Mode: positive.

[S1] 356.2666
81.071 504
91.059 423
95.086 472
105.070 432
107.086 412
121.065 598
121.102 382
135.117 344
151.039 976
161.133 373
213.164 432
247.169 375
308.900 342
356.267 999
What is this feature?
The ion is C24H35O2+. What was isolated is the M+1 isotope of that ion. RT 11.3 min.

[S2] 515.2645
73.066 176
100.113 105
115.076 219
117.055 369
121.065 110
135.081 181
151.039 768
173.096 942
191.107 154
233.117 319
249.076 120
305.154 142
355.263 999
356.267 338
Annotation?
Small ions: 135.081 C9H11O+, 121.065 C8H9O+, 117.055 C5H9O3+, 115.076 C6H11O2+, 100.113 C6H14N+, 73.066 C4H9O+. RT 11.3 min.

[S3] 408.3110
101.061 53 C5H9O2+
105.071 165 C8H9+
263.106 75
264.110 168
337.254 61 C24H33O+ (loss of H9NO3)
355.263 999 C24H35O2+ (loss of 2 H2O + NH3)
356.266 299
373.274 205 C24H37O3+ (loss of H2O + NH3)
374.276 58
Which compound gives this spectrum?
Tentatively 7alpha-hydroxy-3-oxo-5beta-cholan-24-oate, CC(CCC(=O)O)C1CCC2C3C(O)CC4CC(=O)CCC4(C)C3CCC12C or a related isomer (C24H38O4, [M+NH4]+). RT 11.3 min.
Candidates for C24H38O4 [M+NH4]+, with the chance of each: 30% Apocholic acid, CC(CCC(=O)O)C1CCC2=C3CCC4CC(O)CCC4(C)C3CC(O)C21C; 12% 7alpha-hydroxy-3-oxo-5beta-cholan-24-oate, CC(CCC(=O)O)C1CCC2C3C(O)CC4CC(=O)CCC4(C)C3CCC12C; 58% something else

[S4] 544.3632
69.071 875 C5H9+
83.086 233 C6H11+
86.061 243 C4H8NO+
88.040 351 C3H6NO2+
116.035 241 C4H6NO3+
117.055 999 C5H9O3+
134.045 685 C4H8NO4+
135.081 233 C9H11O+
173.096 621 C12H13O+
175.112 217 C12H15O+
213.128 282 C15H17O+
241.122 199
251.127 250
393.316 161 C28H41O+
Best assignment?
Best ion formula, uncertain: C32H50NO6+. RT 11.4 min.

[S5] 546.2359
69.071 900 C5H9+
83.086 256 C6H11+
88.040 331
117.055 999 C5H9O3+
134.045 497
135.081 373 C9H11O+
157.102 268 C12H13+
173.096 740 C12H13O+
185.132 237 C14H17+
213.128 442 C15H17O+
241.122 474 C16H17O2+
320.164 297 C21H22NO2+
330.147 240 C19H22O5+•
348.161 281 C22H22NO3+
Identity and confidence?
Best ion formula, uncertain: C28H36NO10+. RT 11.5 min.

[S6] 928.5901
319.242 96 C24H31+
337.280 481
338.278 130
339.289 175 C21H39O3+
349.069 58 C13H18O9P+
355.263 999
356.266 114
405.058 119 C15H18O11P+
412.285 562
430.298 59 C26H40NO4+
473.288 82 C21H46O9P+
474.293 75
475.294 82
545.224 99
Which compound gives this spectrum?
Best ion formula, uncertain: C49H87NO13P+. Class: Glycerophospholipids. RT 11.6 min.

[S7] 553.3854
104.071 458 C4H10NO2+
105.071 806 C8H9+
121.065 115 C8H9O+
180.102 301 C10H14NO2+
209.133 183 C16H17+
213.164 146 C16H21+
227.083 164
227.144 177 C16H19O+
319.242 426
320.246 128
337.253 999
338.256 319
440.316 816 C28H42NO3+
441.320 328
What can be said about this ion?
Likely formula C30H49NO7 ([M+NH4]+, ion C30H53N2O7+). Class: Steroids and steroid derivatives. RT 11.6 min.

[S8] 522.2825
81.071 155 C6H9+
88.040 673 C3H6NO2+
95.086 138 C7H11+
106.051 305 C3H8NO3+
109.102 115 C8H13+
117.055 695 C5H9O3+
155.010 231 C3H8O5P+
159.065 165 C7H11O4+
173.021 177 C3H10O6P+
173.096 246 C12H13O+
184.074 140 C5H15NO4P+
337.274 999 C21H37O3+
338.277 276
350.269 153 C21H36NO3+
What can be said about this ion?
Likely formula C24H44NO9P ([M+H]+, ion C24H45NO9P+). Class: Glycerophospholipids. RT 11.6 min.

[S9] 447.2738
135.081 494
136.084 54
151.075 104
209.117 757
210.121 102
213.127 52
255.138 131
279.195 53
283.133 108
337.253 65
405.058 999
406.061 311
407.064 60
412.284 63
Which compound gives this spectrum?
Likely formula C26H38O6 ([M+H]+, ion C26H39O6+). Some main peaks are unassigned, so the spectrum may be mixed. RT 11.7 min.

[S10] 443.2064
117.055 999 C5H9O3+
118.058 60
135.081 81 C9H11O+
173.096 464 C12H13O+
174.100 68
211.112 125 C15H15O+
213.128 104 C15H17O+
225.128 53 C16H17O+
239.107 77 C16H15O2+
247.169 54 C16H23O2+
253.122 129 C17H17O2+
281.118 139 C18H17O3+
355.263 310
356.266 67
Which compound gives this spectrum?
Best ion formula, uncertain: C25H31O7+. RT 11.7 min.

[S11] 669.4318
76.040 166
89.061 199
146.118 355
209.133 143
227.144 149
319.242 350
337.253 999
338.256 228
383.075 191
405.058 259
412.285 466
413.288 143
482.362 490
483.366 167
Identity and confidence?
Small ions: 146.118 C7H16NO2+, 89.061 C4H9O2+, 76.040 C2H6NO2+. Tentative formulas, best first: C35H61N2O10+ (score 0.16, explains 86%). RT 11.7 min.

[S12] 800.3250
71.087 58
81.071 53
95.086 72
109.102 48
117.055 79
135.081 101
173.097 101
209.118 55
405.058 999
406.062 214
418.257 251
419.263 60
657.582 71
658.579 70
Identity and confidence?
Small ions: 135.081 C9H11O+, 117.055 C5H9O3+, 95.086 C7H11+, 81.071 C6H9+, 71.087 C5H11+. RT 11.7 min.

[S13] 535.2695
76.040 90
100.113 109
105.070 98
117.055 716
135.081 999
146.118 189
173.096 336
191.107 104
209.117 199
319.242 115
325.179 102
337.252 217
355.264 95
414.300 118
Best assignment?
Small ions: 135.081 C9H11O+, 117.055 C5H9O3+, 105.070 C8H9+, 100.113 C6H14N+, 76.040 C2H6NO2+. RT 11.8 min.

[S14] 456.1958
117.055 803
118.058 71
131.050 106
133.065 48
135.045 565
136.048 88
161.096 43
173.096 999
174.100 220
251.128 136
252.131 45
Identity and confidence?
Small ions: 117.055 C5H9O3+. Tentative formulas, best first: C24H30N3O4S+ (score 0.20, explains 94%). RT 11.8 min.

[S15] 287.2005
81.071 95 C6H9+
93.071 64 C7H9+
95.086 143 C7H11+
101.060 72 C5H9O2+
105.071 169 C8H9+
109.102 102 C8H13+
213.164 78 C16H21+ (loss of C3H6O2)
241.195 347 C18H25+ (loss of CH2O2)
242.199 87
259.205 65 C18H27O+ (loss of CO)
268.300 573
269.190 185 C19H25O+ (loss of H2O)
269.304 112
287.201 999 C19H27O2+ precursor
Best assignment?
The ion is C19H27O2+. RT 11.9 min.

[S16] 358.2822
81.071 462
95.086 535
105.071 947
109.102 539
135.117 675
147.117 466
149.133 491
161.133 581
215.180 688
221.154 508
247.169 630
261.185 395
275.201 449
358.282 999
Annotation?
Small ions: 161.133 C12H17+, 149.133 C11H17+, 147.117 C11H15+, 135.117 C10H15+, 109.102 C8H13+, 105.071 C8H9+, 95.086 C7H11+, 81.071 C6H9+. RT 11.9 min.

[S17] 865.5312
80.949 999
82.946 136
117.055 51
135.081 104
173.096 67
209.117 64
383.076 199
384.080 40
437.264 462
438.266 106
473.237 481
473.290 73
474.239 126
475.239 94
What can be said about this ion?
Small ions: 135.081 C9H11O+, 117.055 C5H9O3+. RT 12.0 min.

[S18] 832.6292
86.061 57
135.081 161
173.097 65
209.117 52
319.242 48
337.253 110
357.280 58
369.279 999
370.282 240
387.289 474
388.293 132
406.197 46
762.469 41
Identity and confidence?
Small ions: 135.081 C9H11O+, 86.061 C4H8NO+. RT 12.0 min.

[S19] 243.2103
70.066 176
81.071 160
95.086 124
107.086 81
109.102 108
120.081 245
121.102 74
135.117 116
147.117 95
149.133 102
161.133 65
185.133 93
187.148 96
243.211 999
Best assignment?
Mass differences fit C4H8 to 187.148. Small ions: 161.133 C12H17+, 149.133 C11H17+, 147.117 C11H15+, 135.117 C10H15+, 121.102 C9H13+, 109.102 C8H13+, 107.086 C8H11+, 95.086 C7H11+, 81.071 C6H9+. RT 12.0 min.

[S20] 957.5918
227.143 42 C16H19O+
245.154 50 C16H21O2+
319.242 41 C24H31+
337.252 123 C24H33O+
339.295 47
355.263 999 C24H35O2+
356.267 236
412.285 51
Which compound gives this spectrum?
Best ion formula, uncertain: C54H85O14+. This ion alone may not settle the call. RT 12.0 min.

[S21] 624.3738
129.055 48 C6H9O3+
245.154 51 C16H21O2+
319.242 70 C24H31+
337.252 129 C24H33O+
355.263 999 C24H35O2+
356.266 260
412.284 84 C26H38NO3+
What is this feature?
Best ion formula, uncertain: C33H54NO10+. RT 12.1 min.

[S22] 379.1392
61.030 48 C2H5O2+
69.071 999 C5H9+
70.074 66
105.071 175 C8H9+
115.076 101 C6H11O2+
129.092 880 C7H13O2+
130.095 72
205.050 500 C11H9O4+
206.053 74
251.055 951 C12H11O6+
252.059 129
277.143 158 C16H21O4+
278.147 44
377.263 167
Annotation?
Likely formula C19H22O8 ([M+H]+, ion C19H23O8+). RT 12.1 min.

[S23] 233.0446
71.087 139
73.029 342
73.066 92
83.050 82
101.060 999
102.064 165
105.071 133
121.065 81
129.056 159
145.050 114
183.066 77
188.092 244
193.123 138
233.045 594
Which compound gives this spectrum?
Small ions: 129.056 C6H9O3+, 105.071 C8H9+, 83.050 C5H7O+. RT 12.2 min.

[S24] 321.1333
71.087 51 C5H11+
73.066 62 C4H9O+
87.081 46 C5H11O+
101.060 52 C5H9O2+
115.076 82 C6H11O2+
207.065 999 C11H11O4+
208.069 128
249.076 556 C13H13O5+ (loss of C4H8O)
250.079 85
257.138 90
Which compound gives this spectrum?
Likely mycophenolic acid, COc1c(C)c2c(c(O)c1CC=C(C)CCC(=O)O)C(=O)OC2 or a close isomer (C17H20O6, [M+H]+). Class: Isocoumarans. RT 12.2 min.
Candidates for C17H20O6 [M+H]+, with the chance of each: 44% mycophenolic acid, COc1c(C)c2c(c(O)c1CC=C(C)CCC(=O)O)C(=O)OC2; 7% C=C(O)C(O)CC=CCc1c(O)c2c(c(C)c1OC)COC2=O; 6% COc1c(C)c2c(c(O)c1CCC1(C)CCC(=O)O1)C(=O)OC2; 6% COc1c(C)c2c(c3c1CCC(C)(CCC(=O)O)O3)C(=O)OC2; 4% COc1c(C)c2c(c(O)c1CC=CCCCC(=O)O)C(=O)OC2; 33% something else

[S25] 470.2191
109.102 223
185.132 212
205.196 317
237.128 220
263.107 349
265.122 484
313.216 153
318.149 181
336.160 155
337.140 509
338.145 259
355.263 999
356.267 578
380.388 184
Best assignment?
Small ions: 109.102 C8H13+. RT 12.2 min.

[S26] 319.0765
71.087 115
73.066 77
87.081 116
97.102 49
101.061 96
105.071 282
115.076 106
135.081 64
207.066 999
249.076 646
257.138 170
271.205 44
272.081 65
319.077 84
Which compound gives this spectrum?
Small ions: 135.081 C9H11O+, 115.076 C6H11O2+, 105.071 C8H9+, 101.061 C5H9O2+, 87.081 C5H11O+. Tentative formulas, best first: C13H20O5PS+ (score 0.49, explains 73%). RT 12.2 min.

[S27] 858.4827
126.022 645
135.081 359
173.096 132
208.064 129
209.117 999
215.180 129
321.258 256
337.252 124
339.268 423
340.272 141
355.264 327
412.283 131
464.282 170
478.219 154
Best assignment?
Small ions: 135.081 C9H11O+. RT 12.3 min.

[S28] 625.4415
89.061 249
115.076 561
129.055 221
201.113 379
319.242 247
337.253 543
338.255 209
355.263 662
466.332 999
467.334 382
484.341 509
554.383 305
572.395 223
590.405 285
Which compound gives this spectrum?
Mass differences fit H2O + NH3 to 590.405. Small ions: 129.055 C6H9O3+, 115.076 C6H11O2+, 89.061 C4H9O2+. Tentative formulas, best first: C34H61N2O8+ (score 0.29, explains 86%). RT 12.3 min.

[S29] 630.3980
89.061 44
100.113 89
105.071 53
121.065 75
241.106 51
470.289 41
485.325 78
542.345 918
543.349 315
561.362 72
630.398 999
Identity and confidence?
Small ions: 121.065 C8H9O+, 105.071 C8H9+, 100.113 C6H14N+. Tentative formulas, best first: C34H57NNaO8+ (score 0.15, explains 87%). RT 12.3 min.

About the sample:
Organism or sample type: Fusarium fujikuroi
Mass spectrometer: Q Exactive
This injection: medium: low-nitrogen ICI medium (6 mM NH4NO3); material: culture extract; treatment: conditioned medium of R. solanacearum GMI1000 (ralsolamycin producer)
Data set: Fusarium
